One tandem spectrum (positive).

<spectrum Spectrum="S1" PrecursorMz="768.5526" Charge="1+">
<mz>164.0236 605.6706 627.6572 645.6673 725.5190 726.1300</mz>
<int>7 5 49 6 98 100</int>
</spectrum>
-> The ion is C41H80NNaO8P+. This scan alone may not settle the call. Much of the strong signal is not assigned to this ion. Observed at 1346 s.

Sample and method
Species: Homo sapiens
Instrument: LTQ Orbitrap Velos
Sample: material: cells; treatment: viral protein E plasmid; strain: HEK293T; time: 48 h
Title: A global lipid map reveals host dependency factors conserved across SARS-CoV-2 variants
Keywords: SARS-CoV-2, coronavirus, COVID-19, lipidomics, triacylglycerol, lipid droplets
